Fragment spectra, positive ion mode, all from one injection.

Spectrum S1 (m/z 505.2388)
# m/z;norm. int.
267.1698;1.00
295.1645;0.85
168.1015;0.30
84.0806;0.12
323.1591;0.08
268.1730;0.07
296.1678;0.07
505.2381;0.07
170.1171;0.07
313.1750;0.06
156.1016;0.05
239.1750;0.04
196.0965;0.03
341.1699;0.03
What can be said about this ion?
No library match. Tentative formulas, best first: C22H37N2O11+ 0.77; C23H41N2O6S2+ 0.10. If right, neutral C22H36N2O11, [M+H]+. Small ions: 170.1171 C9H16NO2+, 84.0806 C5H10N+. Retention time: 219 s.

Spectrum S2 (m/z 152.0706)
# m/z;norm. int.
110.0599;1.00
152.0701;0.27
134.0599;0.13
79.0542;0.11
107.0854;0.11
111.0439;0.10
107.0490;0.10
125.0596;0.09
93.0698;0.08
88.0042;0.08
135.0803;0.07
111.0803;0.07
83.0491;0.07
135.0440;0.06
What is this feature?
C8H10NO2+; most likely C8H9NO2 as [M+H]+. No structure assigned. Estimated probability 0.83. Retention time: 197 s.
Chance of each structure for C8H9NO2 [M+H]+: Acetaminophen, CC(=O)Nc1ccc(O)cc1 (0.50) | 3-Acetamidophenol, CC(=O)Nc1cccc(O)c1 (0.13) | N-(6-oxocyclohexa-1,4-dien-1-yl)acetamide, CC(=O)NC1=CCC=CC1=O (0.03) | not listed (0.34)

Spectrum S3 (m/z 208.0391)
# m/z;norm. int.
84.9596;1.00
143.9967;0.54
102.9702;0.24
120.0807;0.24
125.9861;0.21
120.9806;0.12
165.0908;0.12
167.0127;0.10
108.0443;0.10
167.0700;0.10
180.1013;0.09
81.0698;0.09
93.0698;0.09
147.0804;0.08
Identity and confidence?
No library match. Formula: undetermined. Retention time: 219 s.

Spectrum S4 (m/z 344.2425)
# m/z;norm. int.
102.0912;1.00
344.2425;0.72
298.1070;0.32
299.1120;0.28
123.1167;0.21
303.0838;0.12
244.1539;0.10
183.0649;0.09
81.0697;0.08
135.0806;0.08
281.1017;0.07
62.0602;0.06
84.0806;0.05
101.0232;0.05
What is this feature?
C18H34NO5+; most likely C18H33NO5 as [M+H]+. No structure assigned. Estimated probability 0.87. Retention time: 199 s.

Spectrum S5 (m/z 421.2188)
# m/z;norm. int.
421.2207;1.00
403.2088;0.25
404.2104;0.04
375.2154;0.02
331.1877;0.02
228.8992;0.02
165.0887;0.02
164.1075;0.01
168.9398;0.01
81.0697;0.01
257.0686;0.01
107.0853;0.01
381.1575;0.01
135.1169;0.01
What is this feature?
Best ion formula, uncertain: C21H34NaO7+. Estimated probability 0.81. Retention time: 212 s.

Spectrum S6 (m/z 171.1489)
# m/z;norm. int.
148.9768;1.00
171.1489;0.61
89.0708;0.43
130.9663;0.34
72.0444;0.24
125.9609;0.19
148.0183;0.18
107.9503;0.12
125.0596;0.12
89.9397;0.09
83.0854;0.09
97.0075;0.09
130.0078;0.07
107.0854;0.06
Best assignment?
Best ion formula, uncertain: C9H19N2O+. Some main peaks are unassigned, so the spectrum may be mixed. Retention time: 199 s.

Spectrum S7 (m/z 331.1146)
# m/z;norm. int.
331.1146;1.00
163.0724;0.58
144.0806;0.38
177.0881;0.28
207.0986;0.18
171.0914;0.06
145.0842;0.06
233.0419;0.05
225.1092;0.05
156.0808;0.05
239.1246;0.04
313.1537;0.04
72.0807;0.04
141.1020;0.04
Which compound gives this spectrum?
Best ion formula, uncertain: C16H20NaO6+. This ion alone may not settle the call. Estimated probability 0.60. Retention time: 203 s.

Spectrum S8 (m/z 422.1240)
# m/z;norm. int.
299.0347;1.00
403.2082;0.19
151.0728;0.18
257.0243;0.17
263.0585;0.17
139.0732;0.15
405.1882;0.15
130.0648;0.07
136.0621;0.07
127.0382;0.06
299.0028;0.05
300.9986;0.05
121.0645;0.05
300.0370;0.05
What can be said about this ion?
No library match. Formula: undetermined. Small ions: 136.0621 C5H6N5+, 130.0648 C9H8N+, 121.0645 C8H9O+. Retention time: 197 s.

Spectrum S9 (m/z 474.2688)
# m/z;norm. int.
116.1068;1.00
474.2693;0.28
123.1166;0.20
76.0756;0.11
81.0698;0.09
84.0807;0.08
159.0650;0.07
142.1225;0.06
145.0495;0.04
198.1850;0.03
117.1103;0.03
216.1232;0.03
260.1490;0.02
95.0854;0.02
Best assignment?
Best ion formula, uncertain: C23H40NO9+. Estimated probability 0.51. Retention time: 218 s.

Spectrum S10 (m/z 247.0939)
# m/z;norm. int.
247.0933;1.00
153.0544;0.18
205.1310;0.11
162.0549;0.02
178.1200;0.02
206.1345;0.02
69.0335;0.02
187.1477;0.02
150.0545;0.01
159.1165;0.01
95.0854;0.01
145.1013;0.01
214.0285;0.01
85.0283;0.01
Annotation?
C12H16NaO4+; most likely C12H16O4 as [M+Na]+. No structure assigned. This scan alone may not settle the call. Estimated probability 0.70. Retention time: 219 s.

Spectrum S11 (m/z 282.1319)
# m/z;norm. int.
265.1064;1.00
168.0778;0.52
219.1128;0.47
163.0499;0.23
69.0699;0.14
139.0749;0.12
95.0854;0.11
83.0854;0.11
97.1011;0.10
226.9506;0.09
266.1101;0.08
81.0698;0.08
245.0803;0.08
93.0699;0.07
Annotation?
Best ion formula, uncertain: C14H20NO5+. This scan alone may not settle the call. Estimated probability 0.63. Retention time: 214 s.
Chance of each structure for C14H16O5 [M+NH4]+: COc1cc(C(C)C2OC(=O)C=C2C)oc(=O)c1C (0.26) | not listed (0.74)

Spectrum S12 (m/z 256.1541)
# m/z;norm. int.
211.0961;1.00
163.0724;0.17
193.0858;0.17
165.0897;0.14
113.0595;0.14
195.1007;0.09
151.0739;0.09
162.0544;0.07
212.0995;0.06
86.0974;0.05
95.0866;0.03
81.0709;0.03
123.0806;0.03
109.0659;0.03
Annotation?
Best ion formula, uncertain: C13H22NO4+. This scan alone may not settle the call. Estimated probability 0.81. Retention time: 198 s.

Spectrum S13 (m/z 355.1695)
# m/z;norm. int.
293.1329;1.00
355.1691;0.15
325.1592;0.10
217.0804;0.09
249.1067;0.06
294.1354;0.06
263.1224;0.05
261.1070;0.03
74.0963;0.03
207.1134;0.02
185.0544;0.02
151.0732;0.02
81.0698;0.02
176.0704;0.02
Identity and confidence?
Best ion formula, uncertain: C12H24N6NaO5+. Estimated probability 0.67. Retention time: 201 s.
Chance of each structure for C12H24N6O5 [M+Na]+: COCN(COC)c1nc(NCO)nc(N(COC)COC)n1 (0.20) | COCNc1nc(N(CO)COC)nc(N(COC)COC)n1 (0.15) | not listed (0.65)

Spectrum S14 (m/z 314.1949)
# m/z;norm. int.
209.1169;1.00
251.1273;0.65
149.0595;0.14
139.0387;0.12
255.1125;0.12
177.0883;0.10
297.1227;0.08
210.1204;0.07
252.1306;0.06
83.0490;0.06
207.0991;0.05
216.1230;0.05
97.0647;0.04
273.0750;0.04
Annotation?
C16H28NO5+; most likely C16H24O5 as [M+NH4]+. No structure assigned. Estimated probability 0.82. Retention time: 203 s.

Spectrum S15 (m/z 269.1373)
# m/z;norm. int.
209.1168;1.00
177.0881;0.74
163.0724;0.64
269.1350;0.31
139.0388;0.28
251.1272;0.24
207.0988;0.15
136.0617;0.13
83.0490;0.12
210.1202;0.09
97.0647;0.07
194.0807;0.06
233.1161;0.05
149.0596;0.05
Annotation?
Ion formula C14H21O5+; adduct and structure open. This scan alone may not settle the call. Retention time: 202 s.

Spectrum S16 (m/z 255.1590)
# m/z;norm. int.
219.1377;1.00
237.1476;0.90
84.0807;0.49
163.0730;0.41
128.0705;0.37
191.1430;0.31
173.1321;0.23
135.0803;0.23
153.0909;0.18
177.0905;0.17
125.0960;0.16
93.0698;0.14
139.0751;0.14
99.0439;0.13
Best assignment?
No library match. Formula: undetermined. Precursor loses H2O to 237.1476, 2 H2O to 219.1377, CH2O2 + H2O to 191.1430. Small ions: 153.0909 C9H13O2+, 135.0803 C9H11O+, 125.0960 C8H13O+, 99.0439 C5H7O2+, 93.0698 C7H9+, 84.0807 C5H10N+. Possible markers: 84.0807 (lysine or pipecolate immonium). Retention time: 206 s.

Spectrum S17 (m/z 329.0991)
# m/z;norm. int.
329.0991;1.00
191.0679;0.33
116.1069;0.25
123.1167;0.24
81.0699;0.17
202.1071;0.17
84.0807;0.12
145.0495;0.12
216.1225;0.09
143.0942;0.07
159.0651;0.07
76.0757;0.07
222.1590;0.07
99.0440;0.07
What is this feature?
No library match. Formula: undetermined. Small ions: 159.0651 C7H11O4+, 145.0495 C6H9O4+, 123.1167 C9H15+, 116.1069 C6H14NO+, 99.0440 C5H7O2+, 84.0807 C5H10N+, 81.0699 C6H9+, 76.0757 C3H10NO+. Possible markers: 84.0807 (lysine or pipecolate immonium). Retention time: 198 s.

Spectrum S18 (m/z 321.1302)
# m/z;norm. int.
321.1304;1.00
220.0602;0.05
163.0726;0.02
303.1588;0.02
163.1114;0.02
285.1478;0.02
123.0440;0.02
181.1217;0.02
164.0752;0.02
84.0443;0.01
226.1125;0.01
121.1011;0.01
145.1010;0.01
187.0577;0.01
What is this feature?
Best ion formula, uncertain: C15H22NaO6+. Estimated probability 0.57. Retention time: 200 s.
Chance of each structure for C15H22O6 [M+Na]+: Pseudo-anisatin, CC1CC(O)C2(O)C13CC(=O)OCC2(C)C(C)(O)C(=O)C3 (0.14) | not listed (0.86)

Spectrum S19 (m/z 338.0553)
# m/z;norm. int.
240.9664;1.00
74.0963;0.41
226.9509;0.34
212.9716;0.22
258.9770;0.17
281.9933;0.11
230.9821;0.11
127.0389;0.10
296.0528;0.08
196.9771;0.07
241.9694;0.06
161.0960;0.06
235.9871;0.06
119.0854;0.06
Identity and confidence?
Reads as inorganic or metal-containing ion. This scan alone may not settle the call. Estimated probability 0.78. Retention time: 215 s.

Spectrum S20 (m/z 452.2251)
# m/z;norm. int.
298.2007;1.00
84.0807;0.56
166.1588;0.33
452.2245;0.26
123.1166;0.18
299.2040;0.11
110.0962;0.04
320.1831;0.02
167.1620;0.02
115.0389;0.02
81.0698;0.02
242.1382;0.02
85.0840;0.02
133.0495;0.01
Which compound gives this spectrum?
Tentatively COC(=O)CCC(=O)OCCN1C(C)(C)CC(OC(=O)CCC(=O)OC)CC1(C)C (C21H35NO8, [M+Na]+). Estimated probability 0.52. Retention time: 202 s.
Chance of each structure for C21H35NO8 [M+Na]+: COC(=O)CCC(=O)OCCN1C(C)(C)CC(OC(=O)CCC(=O)OC)CC1(C)C (0.52) | not listed (0.48)

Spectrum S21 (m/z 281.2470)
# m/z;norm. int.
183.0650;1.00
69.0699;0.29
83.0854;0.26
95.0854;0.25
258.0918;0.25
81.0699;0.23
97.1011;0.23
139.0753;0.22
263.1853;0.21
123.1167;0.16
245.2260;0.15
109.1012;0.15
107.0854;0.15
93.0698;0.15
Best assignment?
Ion formula C18H33O2+; adduct and structure open. Estimated probability 1.00. Retention time: 205 s.

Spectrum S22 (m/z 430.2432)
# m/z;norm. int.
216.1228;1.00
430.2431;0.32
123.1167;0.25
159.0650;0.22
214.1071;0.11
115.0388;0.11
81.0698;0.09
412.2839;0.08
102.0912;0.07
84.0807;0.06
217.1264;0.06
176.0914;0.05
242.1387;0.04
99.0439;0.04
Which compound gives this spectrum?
[M+H]+ of C21H35NO8, probably COC(=O)CCC(=O)OCCN1C(C)(C)CC(OC(=O)CCC(=O)OC)CC1(C)C. Class: Carboxylic acids and derivatives. Estimated probability 0.76. Retention time: 211 s.
Chance of each structure for C21H35NO8 [M+H]+: COC(=O)CCC(=O)OCCN1C(C)(C)CC(OC(=O)CCC(=O)OC)CC1(C)C (0.76) | not listed (0.24)

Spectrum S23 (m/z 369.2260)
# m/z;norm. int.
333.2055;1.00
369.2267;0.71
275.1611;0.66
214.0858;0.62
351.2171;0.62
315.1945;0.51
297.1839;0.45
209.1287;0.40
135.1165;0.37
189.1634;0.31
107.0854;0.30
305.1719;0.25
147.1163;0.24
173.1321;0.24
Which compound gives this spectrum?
C20H33O6+; most likely C20H32O6 as [M+H]+. No structure assigned. Estimated probability 0.86. Retention time: 214 s.

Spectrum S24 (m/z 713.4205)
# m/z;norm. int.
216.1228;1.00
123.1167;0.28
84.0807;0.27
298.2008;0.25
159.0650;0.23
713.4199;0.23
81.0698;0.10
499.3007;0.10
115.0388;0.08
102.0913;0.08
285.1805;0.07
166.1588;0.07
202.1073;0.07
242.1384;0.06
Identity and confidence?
Best ion formula, uncertain: C36H61N2O12+. Estimated probability 0.67. Retention time: 208 s.

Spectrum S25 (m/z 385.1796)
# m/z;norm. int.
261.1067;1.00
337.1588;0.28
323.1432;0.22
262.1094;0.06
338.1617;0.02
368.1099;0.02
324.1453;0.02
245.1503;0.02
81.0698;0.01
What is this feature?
Best ion formula, uncertain: C13H26N6NaO6+. Estimated probability 0.67. Retention time: 204 s.
Chance of each structure for C13H26N6O6 [M+Na]+: COCN(COC)c1nc(N(CO)CO)nc(N(COC)COC)n1 (0.32) | COCN(CO)c1nc(N(CO)COC)nc(N(COC)COC)n1 (0.12) | not listed (0.56)

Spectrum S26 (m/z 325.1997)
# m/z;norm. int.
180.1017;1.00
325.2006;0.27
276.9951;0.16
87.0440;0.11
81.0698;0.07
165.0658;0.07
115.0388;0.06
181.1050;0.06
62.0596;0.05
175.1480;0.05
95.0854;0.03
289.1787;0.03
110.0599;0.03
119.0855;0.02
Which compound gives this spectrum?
Best ion formula, uncertain: C18H29O5+. This ion alone may not settle the call. Some main peaks are unassigned, so the spectrum may be mixed. Retention time: 216 s.

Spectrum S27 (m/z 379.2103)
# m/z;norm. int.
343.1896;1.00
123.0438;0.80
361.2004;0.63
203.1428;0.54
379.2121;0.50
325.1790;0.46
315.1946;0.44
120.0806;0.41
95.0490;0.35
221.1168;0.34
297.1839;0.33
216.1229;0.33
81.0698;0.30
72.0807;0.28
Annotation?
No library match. Tentative formulas, best first: C16H32ClN4O4+ 0.09. Precursor loses H2O to 361.2004, 2 H2O to 343.1896, 3 H2O to 325.1790, CH2O2 + H2O to 315.1946. Small ions: 123.0438 C7H7O2+, 120.0806 C8H10N+, 95.0490 C6H7O+, 81.0698 C6H9+, 72.0807 C4H10N+. Possible markers: 120.0806 (phenylalanine immonium). Retention time: 211 s.

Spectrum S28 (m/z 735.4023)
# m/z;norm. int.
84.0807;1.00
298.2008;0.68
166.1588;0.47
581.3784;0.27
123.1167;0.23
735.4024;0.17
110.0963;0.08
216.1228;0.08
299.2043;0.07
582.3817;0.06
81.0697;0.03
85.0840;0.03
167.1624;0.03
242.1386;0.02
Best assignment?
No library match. Formula: undetermined. Small ions: 166.1588 C11H20N+, 123.1167 C9H15+, 110.0963 C7H12N+, 84.0807 C5H10N+. Possible markers: 84.0807 (lysine or pipecolate immonium). Retention time: 207 s.

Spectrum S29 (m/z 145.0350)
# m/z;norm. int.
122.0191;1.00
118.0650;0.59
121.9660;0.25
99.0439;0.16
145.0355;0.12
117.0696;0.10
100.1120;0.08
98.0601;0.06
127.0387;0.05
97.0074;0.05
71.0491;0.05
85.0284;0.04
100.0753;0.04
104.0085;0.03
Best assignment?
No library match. Formula: undetermined. Small ions: 99.0439 C5H7O2+. Retention time: 200 s.

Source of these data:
Organism or sample type: Alternaria
Instrument: Q Exactive
Material: fungal culture extract
Method: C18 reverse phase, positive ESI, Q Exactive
Extract: ethyl acetate
Time: 3 weeks
Data set: Chemical and Genetic Fungal Diversity
